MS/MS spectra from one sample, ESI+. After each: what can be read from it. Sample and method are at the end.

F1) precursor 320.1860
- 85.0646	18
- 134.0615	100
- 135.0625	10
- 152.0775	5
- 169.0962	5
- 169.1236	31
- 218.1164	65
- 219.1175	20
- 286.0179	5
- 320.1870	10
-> Best ion formula, uncertain: C18H26NO4+. (p = 0.68). RT = 512 s.
Annotated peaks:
- 320.1870 precursor
- 218.1164 C13H16NO2+
- 169.1236 C10H17O2+
- 134.0615 C8H8NO+
- 85.0646 C5H9O+

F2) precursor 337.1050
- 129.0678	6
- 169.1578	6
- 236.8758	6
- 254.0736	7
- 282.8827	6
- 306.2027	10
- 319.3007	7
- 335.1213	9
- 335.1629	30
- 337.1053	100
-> Best ion formula, uncertain: C18H18NaO5+. A better scan would help confirm this. RT = 512 s

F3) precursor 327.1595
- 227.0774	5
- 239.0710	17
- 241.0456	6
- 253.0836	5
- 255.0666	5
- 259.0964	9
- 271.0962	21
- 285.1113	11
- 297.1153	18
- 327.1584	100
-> Best ion formula, uncertain: C20H23O4+. RT = 513 s

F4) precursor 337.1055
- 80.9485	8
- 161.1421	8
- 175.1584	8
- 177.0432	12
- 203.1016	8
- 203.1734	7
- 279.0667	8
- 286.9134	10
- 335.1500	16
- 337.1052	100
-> Best ion formula, uncertain: C18H18NaO5+. A better scan would help confirm this. RT = 514 s

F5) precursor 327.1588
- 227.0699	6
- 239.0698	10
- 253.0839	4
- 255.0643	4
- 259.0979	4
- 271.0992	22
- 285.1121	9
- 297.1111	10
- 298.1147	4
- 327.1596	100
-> Ion formula C20H23O4+; adduct and structure open. (p = 0.97). RT = 515 s.
Annotated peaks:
- 327.1596 precursor
- 297.1111 C18H17O4+ loss of C2H6
- 285.1121 C17H17O4+ loss of C3H6
- 259.0979 C15H15O4+ loss of C5H8
- 255.0643 C15H11O4+ loss of C5H12
- 253.0839 C16H13O3+ loss of C4H10O
- 239.0698 C15H11O3+ loss of C5H12O
- 227.0699 C14H11O3+
Candidates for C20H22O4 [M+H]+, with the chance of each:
- Dentatin, C=CC(C)(C)c1c2c(c(OC)c3ccc(=O)oc13)C=CC(C)(C)O2: 0.23
- C=CC(C)(C)c1c(OC)c2c(c3ccc(=O)oc13)OC(C)(C)C=C2: 0.07
- COc1cc(C=Cc2cc(O)c(CC=C(C)C)c(O)c2)ccc1O: 0.07
- something else: 0.63

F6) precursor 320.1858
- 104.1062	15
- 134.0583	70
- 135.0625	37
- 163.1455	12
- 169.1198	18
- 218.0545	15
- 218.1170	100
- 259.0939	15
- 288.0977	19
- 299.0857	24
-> Best ion formula, uncertain: C18H26NO4+. (p = 0.57). RT = 515 s.
Annotated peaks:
- 218.1170 C13H16NO2+
- 104.1062 C5H14NO+

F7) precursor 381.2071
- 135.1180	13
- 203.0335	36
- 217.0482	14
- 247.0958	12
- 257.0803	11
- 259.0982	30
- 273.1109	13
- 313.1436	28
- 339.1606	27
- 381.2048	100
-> C24H29O4+; most likely C24H28O4 as [M+H]+. No structure assigned. (p = 0.72). RT = 516 s.
Annotated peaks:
- 381.2048 precursor
- 339.1606 C21H23O4+ loss of C3H6
- 313.1436 C19H21O4+ loss of C5H8
- 273.1109 C16H17O4+
- 259.0982 C15H15O4+
- 257.0803 C15H13O4+
- 247.0958 C14H15O4+
- 217.0482 C12H9O4+
- 203.0335 C11H7O4+
- 135.1180 C10H15+
Candidates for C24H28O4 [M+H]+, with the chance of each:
- Kinocoumarin, C=CC(C)(C)C1=Cc2c(c(C(C)(C)C=C)c3oc(=O)ccc3c2O)OC1(C)C: 0.08
- Clausarin, C=CC(C)(C)c1cc2c(O)c3c(c(C(C)(C)C=C)c2oc1=O)OC(C)(C)C=C3: 0.06
- something else: 0.86

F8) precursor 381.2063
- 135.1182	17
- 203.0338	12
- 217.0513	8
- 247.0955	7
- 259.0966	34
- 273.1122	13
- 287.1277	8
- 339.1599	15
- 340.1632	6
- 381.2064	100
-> C24H29O4+; most likely C24H28O4 as [M+H]+. No structure assigned. (p = 0.76). RT = 517 s.
Annotated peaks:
- 381.2064 precursor
- 339.1599 C21H23O4+ loss of C3H6
- 287.1277 C17H19O4+ loss of C7H10
- 273.1122 C16H17O4+
- 259.0966 C15H15O4+
- 247.0955 C14H15O4+
- 217.0513 C12H9O4+
- 203.0338 C11H7O4+
- 135.1182 C10H15+
Candidates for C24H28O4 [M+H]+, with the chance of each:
- Kinocoumarin, C=CC(C)(C)C1=Cc2c(c(C(C)(C)C=C)c3oc(=O)ccc3c2O)OC1(C)C: 0.08
- Clausarin, C=CC(C)(C)c1cc2c(O)c3c(c(C(C)(C)C=C)c2oc1=O)OC(C)(C)C=C3: 0.06
- something else: 0.86

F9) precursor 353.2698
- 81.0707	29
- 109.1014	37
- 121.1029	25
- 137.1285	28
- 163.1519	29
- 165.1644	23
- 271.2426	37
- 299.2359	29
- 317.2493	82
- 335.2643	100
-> Best ion formula, uncertain: C21H37O4+. RT = 517 s

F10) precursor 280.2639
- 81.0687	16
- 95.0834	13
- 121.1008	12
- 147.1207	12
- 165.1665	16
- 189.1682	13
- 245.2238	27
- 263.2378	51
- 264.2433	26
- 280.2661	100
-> Tentatively the lipid FA 18:2 amide (C18H33NO, [M+H]+). RT = 518 s

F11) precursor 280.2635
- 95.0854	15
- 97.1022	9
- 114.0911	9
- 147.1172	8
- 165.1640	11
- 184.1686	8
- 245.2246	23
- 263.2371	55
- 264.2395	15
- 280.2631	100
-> Probably FA 18:2 amide, C18H33NO, as [M+H]+. (p = 0.82). RT = 519 s.
Annotated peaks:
- 280.2631 precursor
- 263.2371 C18H31O+ loss of NH3
- 245.2246 C18H29+ loss of H2O + NH3
- 184.1686 C11H22NO+ loss of C7H12
- 165.1640 C12H21+
- 147.1172 C11H15+
- 114.0911 C6H12NO+
- 97.1022 C7H13+
- 95.0854 C7H11+

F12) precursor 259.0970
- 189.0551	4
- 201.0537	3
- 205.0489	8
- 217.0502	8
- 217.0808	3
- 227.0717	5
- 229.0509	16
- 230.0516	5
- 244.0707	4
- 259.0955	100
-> C15H15O4+; most likely C15H14O4 as [M+H]+. No structure assigned. (p = 0.88). RT = 519 s.
Annotated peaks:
- 259.0955 precursor
- 229.0509 C13H9O4+ loss of C2H6
- 227.0717 C14H11O3+ loss of CH4O
- 217.0502 C12H9O4+ loss of C3H6
- 205.0489 C11H9O4+ loss of C4H6
- 201.0537 C12H9O3+ loss of C3H6O
- 189.0551 C11H9O3+ loss of C4H6O
Candidates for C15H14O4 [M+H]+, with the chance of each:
- Xanthoxyletin, COc1c2c(cc3oc(=O)ccc13)OC(C)(C)C=C2: 0.24
- 5-Methoxyseselin, COc1cc2c(c3oc(=O)ccc13)C=CC(C)(C)O2: 0.07
- something else: 0.69

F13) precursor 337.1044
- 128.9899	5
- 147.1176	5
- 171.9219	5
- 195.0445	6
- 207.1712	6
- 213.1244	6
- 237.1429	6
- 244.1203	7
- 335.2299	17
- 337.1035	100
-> Best ion formula, uncertain: C18H18NaO5+. RT = 520 s

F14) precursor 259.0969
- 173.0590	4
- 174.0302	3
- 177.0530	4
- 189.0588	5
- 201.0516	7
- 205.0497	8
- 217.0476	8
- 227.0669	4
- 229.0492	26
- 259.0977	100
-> C15H15O4+; most likely C15H14O4 as [M+H]+. No structure assigned. (p = 0.86). RT = 520 s.
Annotated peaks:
- 259.0977 precursor
- 229.0492 C13H9O4+ loss of C2H6
- 217.0476 C12H9O4+ loss of C3H6
- 205.0497 C11H9O4+ loss of C4H6
- 177.0530 C10H9O3+ loss of C5H6O
- 173.0590 C11H9O2+ loss of C4H6O2
Candidates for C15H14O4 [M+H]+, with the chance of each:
- Xanthoxyletin, COc1c2c(cc3oc(=O)ccc13)OC(C)(C)C=C2: 0.24
- 5-Methoxyseselin, COc1cc2c(c3oc(=O)ccc13)C=CC(C)(C)O2: 0.07
- something else: 0.69

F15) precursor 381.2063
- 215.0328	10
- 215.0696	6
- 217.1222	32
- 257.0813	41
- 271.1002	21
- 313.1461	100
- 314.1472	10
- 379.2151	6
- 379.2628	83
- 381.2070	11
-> C24H29O4+; most likely C24H28O4 as [M+H]+. No structure assigned. (p = 0.85). RT = 521 s.
Annotated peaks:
- 381.2070 precursor
- 313.1461 C19H21O4+ loss of C5H8
- 257.0813 C15H13O4+
- 217.1222 C14H17O2+
- 215.0696 C13H11O3+
- 215.0328 C12H7O4+
Candidates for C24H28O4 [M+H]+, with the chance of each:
- Ponfolin, C=CC(C)(C)Oc1c2c(c(C(C)(C)C=C)c3oc(=O)ccc13)OC(C)(C)C=C2: 0.34
- something else: 0.66

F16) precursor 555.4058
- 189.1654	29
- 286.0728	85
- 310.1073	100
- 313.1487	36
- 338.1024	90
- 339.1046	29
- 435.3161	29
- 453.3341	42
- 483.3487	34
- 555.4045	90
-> Best ion formula, uncertain: C35H55O5+. A better scan would help confirm this. RT = 521 s

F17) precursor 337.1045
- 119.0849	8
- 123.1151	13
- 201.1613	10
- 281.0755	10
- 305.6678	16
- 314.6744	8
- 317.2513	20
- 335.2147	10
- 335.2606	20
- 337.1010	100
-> Not annotated. RT = 522 s

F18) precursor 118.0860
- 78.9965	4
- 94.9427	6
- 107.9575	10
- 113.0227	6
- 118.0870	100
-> Best ion formula, uncertain: C5H12NO2+. RT = 522 s

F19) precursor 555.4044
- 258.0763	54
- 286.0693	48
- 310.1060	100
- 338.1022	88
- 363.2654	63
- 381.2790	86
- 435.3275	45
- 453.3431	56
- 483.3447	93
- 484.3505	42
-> Best ion formula, uncertain: C35H55O5+. A better scan would help confirm this. RT = 524 s

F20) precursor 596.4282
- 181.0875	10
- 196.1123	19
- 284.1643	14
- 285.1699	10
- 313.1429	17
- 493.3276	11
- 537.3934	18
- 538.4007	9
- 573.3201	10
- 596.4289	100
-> Ranked ion formulas (unconfirmed): C37H58NO5+ (84% of fragment height). RT = 525 s

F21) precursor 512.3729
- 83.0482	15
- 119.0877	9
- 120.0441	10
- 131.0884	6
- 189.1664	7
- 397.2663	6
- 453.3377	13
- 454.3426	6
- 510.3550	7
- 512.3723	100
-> Best ion formula, uncertain: C32H50NO4+. RT = 525 s

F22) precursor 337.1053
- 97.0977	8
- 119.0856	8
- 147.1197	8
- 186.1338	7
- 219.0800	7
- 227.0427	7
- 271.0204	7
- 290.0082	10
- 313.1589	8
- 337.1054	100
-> Best ion formula, uncertain: C18H18NaO5+. A better scan would help confirm this. RT = 528 s

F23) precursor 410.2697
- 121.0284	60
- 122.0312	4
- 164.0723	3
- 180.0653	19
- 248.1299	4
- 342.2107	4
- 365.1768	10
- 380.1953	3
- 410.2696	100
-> Best ion formula, uncertain: C26H36NO3+. A better scan would help confirm this. (p = 0.79). RT = 530 s.
Annotated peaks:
- 410.2696 precursor
- 248.1299 C14H18NO3+
- 180.0653 C9H10NO3+
- 121.0284 C7H5O2+

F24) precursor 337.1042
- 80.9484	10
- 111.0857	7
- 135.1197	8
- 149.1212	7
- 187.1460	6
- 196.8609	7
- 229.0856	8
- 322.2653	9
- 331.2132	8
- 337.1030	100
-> Best ion formula, uncertain: C18H18NaO5+. A better scan would help confirm this. RT = 534 s

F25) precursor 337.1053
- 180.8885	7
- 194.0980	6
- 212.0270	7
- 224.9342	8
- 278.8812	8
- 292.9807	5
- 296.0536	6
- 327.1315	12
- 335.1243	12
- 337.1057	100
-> Best ion formula, uncertain: C18H18NaO5+. A better scan would help confirm this. RT = 535 s

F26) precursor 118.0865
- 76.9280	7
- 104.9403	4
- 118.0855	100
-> Best ion formula, uncertain: C5H12NO2+. A better scan would help confirm this. RT = 536 s

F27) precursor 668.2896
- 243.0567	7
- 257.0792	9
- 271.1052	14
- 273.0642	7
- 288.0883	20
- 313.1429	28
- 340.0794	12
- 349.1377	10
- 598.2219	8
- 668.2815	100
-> Ranked ion formulas (unconfirmed): C32H46NO14+ (79% of fragment height). RT = 539 s

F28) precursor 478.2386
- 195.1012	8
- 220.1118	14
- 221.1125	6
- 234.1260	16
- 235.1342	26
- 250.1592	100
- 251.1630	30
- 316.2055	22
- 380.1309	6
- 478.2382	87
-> Reads as siloxane background ion. A better scan would help confirm this. (p = 0.92). RT = 541 s

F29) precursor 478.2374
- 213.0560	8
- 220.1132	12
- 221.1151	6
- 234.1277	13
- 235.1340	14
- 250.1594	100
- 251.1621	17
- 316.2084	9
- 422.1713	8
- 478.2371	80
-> Reads as siloxane background ion. A better scan would help confirm this. (p = 0.93). RT = 543 s

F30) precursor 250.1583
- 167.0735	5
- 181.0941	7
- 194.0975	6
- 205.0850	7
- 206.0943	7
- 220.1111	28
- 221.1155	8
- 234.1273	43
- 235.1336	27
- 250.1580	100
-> C18H20N+; most likely C18H19N as [M+H]+. No structure assigned. (p = 0.76). RT = 543 s.
Annotated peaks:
- 250.1580 precursor
- 234.1273 C17H16N+ loss of CH4
- 220.1111 C16H14N+ loss of C2H6
- 194.0975 C14H12N+ loss of C4H8

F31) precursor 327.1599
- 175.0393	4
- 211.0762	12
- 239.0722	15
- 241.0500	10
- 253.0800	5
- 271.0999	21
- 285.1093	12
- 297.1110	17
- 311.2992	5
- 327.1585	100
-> Best ion formula, uncertain: C20H23O4+. RT = 544 s

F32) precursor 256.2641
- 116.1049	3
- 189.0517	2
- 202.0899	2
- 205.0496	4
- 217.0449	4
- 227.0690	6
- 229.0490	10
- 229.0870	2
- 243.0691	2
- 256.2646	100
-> Best ion formula, uncertain: C16H34NO+. A better scan would help confirm this. RT = 545 s

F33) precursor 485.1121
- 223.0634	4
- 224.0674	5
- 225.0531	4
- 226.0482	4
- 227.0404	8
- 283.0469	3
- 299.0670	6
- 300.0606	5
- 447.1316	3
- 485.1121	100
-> Best ion formula, uncertain: C23H21F3N2NaO3S+. Another ion of the same compound would help confirm this. (p = 0.60). RT = 545 s

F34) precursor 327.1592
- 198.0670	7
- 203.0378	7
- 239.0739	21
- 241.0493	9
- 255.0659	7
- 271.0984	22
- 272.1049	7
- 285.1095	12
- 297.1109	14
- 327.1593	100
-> C20H23O4+; most likely C20H22O4 as [M+H]+. No structure assigned. RT = 546 s

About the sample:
Sample origin: Citrus sinensis
Mass spectrometer: maXis 4G
Preparation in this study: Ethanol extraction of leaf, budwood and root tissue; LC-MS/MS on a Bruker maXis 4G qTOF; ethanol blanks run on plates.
Material: Roots
Disease rating: 1
Genotype: rootstock Swingle
Extract: ethanol
Health: Survivor
Setting: orchard grove
Strain: Hamlin scion
Data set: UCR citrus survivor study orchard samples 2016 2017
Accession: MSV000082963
